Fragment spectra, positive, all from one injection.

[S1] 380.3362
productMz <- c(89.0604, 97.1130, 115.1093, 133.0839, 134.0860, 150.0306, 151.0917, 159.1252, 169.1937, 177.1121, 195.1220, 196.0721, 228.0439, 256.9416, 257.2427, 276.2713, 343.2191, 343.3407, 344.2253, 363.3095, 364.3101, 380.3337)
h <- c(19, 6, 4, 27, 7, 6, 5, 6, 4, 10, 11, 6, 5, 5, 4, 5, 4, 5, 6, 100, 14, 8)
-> [M+NH4]+ of C20H42O5; a weak lead is 3,6,9,12-Tetraoxatetracosan-1-ol, CCCCCCCCCCCCOCCOCCOCCOCCO or something close to it. A better scan would help confirm this. Elutes at 6.9 min.
Peaks:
- 169.1937 = C12H25+
- 195.1220 = C8H19O5+
- 363.3095 = C20H43O5+
- 380.3337 = C20H46NO5+ (precursor)
Chance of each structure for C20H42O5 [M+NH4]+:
- 3,6,9,12-Tetraoxatetracosan-1-ol, CCCCCCCCCCCCOCCOCCOCCOCCO 0.56
- something else 0.44

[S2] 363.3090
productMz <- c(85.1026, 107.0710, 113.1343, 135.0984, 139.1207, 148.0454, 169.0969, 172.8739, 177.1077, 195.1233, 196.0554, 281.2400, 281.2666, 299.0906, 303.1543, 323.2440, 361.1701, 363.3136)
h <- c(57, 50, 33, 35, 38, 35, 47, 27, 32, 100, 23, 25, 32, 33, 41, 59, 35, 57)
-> Best ion formula, uncertain: C20H43O5+. A better scan would help confirm this. Much of the strong signal is not assigned to this ion. Elutes at 7.0 min.

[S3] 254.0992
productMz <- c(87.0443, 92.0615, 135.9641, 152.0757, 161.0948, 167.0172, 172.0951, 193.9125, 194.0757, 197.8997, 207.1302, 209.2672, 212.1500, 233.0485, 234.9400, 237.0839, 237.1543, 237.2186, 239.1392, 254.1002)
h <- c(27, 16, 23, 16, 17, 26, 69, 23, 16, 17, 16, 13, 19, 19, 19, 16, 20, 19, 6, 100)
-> [M+Na]+ of C10H17NO5; best candidate, uncertain: 2-[acetyl(2-acetyloxyethyl)amino]ethyl acetate, CC(=O)OCCN(CCOC(C)=O)C(C)=O. Elutes at 7.0 min.

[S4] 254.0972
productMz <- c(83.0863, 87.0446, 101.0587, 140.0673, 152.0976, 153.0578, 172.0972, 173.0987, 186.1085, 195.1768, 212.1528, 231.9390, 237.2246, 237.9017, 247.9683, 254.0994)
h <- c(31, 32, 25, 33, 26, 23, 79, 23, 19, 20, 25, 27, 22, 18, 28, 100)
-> By mass alone: 87.0446 C4H7O2+, 83.0863 C6H11+. Elutes at 7.0 min.

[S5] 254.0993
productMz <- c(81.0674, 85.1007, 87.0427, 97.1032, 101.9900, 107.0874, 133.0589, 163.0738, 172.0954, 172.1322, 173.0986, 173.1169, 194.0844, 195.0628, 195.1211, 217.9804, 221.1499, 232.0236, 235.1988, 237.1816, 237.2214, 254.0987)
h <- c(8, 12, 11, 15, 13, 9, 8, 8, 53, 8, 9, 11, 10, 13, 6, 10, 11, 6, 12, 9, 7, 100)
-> Best ion formula, uncertain: C10H17NNaO5+. A better scan would help confirm this. Elutes at 7.0 min.

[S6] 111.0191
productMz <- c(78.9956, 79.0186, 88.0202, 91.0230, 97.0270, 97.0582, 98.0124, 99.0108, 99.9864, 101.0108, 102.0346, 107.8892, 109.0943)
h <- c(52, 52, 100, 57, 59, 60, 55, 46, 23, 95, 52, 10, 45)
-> Not annotated. Elutes at 7.0 min.

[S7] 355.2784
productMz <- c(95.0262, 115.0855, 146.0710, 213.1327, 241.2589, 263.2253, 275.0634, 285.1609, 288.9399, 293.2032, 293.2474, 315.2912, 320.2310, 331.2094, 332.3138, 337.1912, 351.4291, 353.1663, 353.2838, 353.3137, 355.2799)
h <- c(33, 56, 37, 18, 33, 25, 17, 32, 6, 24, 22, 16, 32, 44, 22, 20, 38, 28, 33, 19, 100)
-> Best ion formula, uncertain: C19H40NaO4+. This ion alone may not settle the call. Much of the strong signal is not assigned to this ion. Elutes at 7.0 min.

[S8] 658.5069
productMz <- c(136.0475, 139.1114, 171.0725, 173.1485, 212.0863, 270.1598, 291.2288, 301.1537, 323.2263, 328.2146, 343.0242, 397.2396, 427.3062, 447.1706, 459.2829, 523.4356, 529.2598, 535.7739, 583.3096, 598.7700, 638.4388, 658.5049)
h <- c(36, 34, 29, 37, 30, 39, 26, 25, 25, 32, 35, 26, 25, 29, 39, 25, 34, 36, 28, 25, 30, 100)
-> Best ion formula, uncertain: C33H72NO11+. A better scan would help confirm this. Much of the strong signal is not assigned to this ion. Elutes at 7.1 min.

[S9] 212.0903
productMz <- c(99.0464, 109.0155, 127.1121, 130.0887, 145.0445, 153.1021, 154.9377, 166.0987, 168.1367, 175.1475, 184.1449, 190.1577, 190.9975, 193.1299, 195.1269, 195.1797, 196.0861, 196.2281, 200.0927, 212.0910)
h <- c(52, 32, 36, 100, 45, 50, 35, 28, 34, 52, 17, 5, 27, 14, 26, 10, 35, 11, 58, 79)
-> Best ion formula, uncertain: C8H15NNaO4+. This ion alone may not settle the call. Much of the strong signal is not assigned to this ion. Elutes at 7.1 min.

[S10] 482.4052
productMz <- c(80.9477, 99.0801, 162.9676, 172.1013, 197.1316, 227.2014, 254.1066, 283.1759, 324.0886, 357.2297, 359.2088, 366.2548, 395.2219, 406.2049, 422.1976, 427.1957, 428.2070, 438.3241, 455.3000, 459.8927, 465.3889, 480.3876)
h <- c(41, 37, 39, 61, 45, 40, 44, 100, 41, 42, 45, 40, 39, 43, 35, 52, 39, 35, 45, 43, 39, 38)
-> The ion is C25H56NO7+. A better scan would help confirm this. Much of the strong signal is not assigned to this ion. Elutes at 7.2 min.

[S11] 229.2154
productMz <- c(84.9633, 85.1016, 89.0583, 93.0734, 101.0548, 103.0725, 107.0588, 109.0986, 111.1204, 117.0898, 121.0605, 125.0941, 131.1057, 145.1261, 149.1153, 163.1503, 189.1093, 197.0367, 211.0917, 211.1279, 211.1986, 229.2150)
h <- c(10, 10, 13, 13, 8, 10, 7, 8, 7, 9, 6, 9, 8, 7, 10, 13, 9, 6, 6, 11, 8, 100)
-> Best ion formula, uncertain: C14H29O2+. Elutes at 7.2 min.

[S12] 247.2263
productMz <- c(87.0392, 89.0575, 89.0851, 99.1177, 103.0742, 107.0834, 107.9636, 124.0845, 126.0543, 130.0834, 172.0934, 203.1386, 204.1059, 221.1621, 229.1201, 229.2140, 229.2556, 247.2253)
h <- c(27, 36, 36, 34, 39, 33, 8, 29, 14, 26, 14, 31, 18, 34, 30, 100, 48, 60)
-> Best ion formula, uncertain: C14H31O3+. A better scan would help confirm this. Much of the strong signal is not assigned to this ion. Elutes at 7.2 min.

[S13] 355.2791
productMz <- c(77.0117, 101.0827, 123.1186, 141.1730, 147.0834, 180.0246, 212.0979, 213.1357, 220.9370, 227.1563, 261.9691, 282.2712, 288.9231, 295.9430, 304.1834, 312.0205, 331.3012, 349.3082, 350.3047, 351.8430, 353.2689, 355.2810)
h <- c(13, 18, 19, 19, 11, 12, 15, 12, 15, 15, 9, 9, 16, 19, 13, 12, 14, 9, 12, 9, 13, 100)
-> Best ion formula, uncertain: C19H40NaO4+. This ion alone may not settle the call. Much of the strong signal is not assigned to this ion. Elutes at 7.3 min.

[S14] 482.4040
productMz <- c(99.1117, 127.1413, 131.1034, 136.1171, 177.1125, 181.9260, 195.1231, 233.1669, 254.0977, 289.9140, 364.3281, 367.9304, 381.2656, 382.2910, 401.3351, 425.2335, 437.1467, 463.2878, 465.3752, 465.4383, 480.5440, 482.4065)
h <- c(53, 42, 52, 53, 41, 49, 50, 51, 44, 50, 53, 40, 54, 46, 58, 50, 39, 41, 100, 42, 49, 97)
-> The ion is C25H56NO7+. A better scan would help confirm this. Much of the strong signal is not assigned to this ion. Elutes at 7.3 min.

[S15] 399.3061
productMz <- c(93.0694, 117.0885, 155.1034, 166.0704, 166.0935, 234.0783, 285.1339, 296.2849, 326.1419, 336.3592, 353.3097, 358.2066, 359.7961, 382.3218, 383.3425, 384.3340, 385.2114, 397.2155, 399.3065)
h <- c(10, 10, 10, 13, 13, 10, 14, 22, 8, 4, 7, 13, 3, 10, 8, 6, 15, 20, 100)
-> Best ion formula, uncertain: C21H44NaO5+. This ion alone may not settle the call. Much of the strong signal is not assigned to this ion. Elutes at 7.3 min.

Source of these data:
Organism or sample type: Homo sapiens
Mass spectrometer: maXis
This injection: treatment: personal products before study; time: week 0; method: C18 positive ESI, maXis Q-TOF; material: skin swab, Foot; clinical group: healthy
Dataset: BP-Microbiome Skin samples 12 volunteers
